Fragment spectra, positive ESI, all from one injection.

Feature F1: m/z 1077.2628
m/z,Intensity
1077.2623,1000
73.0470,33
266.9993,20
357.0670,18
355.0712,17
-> Likely siloxane background ion. A better scan would help confirm this. Eluted at 25.5 min.

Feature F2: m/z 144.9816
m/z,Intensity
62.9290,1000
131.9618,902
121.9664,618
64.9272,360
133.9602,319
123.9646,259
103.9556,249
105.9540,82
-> Likely inorganic or metal-containing ion. Eluted at 25.0 min.

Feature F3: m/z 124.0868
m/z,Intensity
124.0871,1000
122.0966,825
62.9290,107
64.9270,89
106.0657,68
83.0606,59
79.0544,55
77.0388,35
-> Best ion formula, uncertain: C6H10N3+. This spectrum alone may not be enough to confirm it. Eluted at 25.5 min.

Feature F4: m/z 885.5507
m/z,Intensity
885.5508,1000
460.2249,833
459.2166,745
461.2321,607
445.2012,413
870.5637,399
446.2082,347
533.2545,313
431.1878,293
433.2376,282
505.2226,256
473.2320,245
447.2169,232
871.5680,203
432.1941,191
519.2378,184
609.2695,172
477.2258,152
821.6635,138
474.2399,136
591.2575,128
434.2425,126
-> Best ion formula, uncertain: C55H73N4O6+. This spectrum alone may not be enough to confirm it. Eluted at 25.6 min.

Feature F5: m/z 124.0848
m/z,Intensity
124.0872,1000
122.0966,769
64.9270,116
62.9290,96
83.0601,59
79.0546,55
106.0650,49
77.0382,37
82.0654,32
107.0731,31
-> Fragments with one fitting formula: 83.0601 C4H7N2+. Eluted at 25.1 min.

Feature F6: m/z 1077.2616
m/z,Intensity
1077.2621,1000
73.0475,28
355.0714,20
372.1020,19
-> Likely siloxane background ion. A better scan would help confirm this. Eluted at 25.5 min.

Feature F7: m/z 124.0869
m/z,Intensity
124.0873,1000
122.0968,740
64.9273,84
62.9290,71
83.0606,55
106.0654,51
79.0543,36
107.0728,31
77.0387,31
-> Best ion formula, uncertain: C6H10N3+. Eluted at 25.7 min.

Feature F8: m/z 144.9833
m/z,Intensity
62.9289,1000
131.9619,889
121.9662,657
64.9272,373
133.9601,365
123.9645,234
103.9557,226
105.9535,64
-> Likely inorganic or metal-containing ion. Eluted at 25.6 min.

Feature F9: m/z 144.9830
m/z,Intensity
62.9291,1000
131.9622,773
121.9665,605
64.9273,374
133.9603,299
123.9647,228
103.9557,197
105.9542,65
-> Likely inorganic or metal-containing ion. Eluted at 25.6 min.

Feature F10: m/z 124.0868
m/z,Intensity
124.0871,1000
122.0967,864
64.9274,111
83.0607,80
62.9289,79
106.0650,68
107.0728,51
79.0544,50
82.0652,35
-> Fragments: 83.0607 C4H7N2+, 82.0652 C5H8N+. Best ion formula, uncertain: C6H10N3+. Eluted at 25.5 min.

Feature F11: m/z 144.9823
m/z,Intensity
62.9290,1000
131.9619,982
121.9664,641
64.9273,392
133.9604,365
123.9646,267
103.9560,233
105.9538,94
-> Likely inorganic or metal-containing ion. Eluted at 25.5 min.

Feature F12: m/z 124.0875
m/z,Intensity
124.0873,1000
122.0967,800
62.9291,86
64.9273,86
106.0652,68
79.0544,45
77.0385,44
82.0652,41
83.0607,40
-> Peaks explained: 83.0607 C4H7N2+, 82.0652 C5H8N+. Best ion formula, uncertain: C6H10N3+. Eluted at 25.6 min.

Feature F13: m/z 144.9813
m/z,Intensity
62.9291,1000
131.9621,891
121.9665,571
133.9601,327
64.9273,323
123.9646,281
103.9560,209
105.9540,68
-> Likely inorganic or metal-containing ion. Eluted at 25.7 min.

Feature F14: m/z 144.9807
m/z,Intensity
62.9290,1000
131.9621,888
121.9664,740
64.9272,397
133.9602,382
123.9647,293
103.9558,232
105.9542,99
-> Likely inorganic or metal-containing ion. Eluted at 25.6 min.

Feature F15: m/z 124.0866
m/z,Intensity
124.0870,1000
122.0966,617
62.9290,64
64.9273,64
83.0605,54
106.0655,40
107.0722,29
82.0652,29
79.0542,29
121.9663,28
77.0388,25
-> Best ion formula, uncertain: C6H10N3+. This spectrum alone may not be enough to confirm it. Eluted at 25.1 min.

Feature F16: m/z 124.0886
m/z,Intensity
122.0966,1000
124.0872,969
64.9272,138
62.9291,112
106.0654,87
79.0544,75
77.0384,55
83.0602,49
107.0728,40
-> Fragments with one fitting formula: 79.0544 C6H7+, 77.0384 C6H5+. Eluted at 25.5 min.

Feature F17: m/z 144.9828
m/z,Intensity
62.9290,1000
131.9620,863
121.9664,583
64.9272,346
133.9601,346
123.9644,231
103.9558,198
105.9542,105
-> Likely inorganic or metal-containing ion. Eluted at 25.6 min.

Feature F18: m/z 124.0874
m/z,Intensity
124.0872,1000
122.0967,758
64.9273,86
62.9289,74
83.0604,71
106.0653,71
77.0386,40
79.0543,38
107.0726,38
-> Best ion formula, uncertain: C6H10N3+. Eluted at 25.6 min.

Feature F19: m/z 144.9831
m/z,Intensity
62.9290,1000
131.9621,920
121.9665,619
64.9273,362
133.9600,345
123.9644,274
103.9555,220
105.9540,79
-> Likely inorganic or metal-containing ion. Eluted at 25.0 min.

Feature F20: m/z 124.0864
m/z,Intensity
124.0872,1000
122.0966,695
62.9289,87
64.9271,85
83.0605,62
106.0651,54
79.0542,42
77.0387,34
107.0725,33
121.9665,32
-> Best ion formula, uncertain: C6H10N3+. This spectrum alone may not be enough to confirm it. Eluted at 25.6 min.

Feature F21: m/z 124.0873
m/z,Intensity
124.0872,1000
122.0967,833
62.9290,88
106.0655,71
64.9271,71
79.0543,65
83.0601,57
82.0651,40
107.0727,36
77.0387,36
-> Assigned ions: 83.0601 C4H7N2+, 82.0651 C5H8N+. Best ion formula, uncertain: C6H10N3+. Eluted at 25.6 min.

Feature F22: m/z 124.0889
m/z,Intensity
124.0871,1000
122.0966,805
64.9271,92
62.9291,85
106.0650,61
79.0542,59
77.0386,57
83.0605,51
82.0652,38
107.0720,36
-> Fragments with one fitting formula: 83.0605 C4H7N2+, 79.0542 C6H7+, 77.0386 C6H5+. Eluted at 25.0 min.

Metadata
Sample origin: Pseudo-nitzschia multistriata
Acquired on: Bruker Daltonics maXis series
Study design: The marine diatom Pseudo-nitzschia multistriata was studied during sexual reproduction. Vegetative monocultures of two opposite mating types were compared with mixed cultures (cross) at three harvest times. Cell extracts were profiled by untargeted LC-MS/MS.
Material: cell pellet endo-metabolites
Medium: artificial sea water
Title: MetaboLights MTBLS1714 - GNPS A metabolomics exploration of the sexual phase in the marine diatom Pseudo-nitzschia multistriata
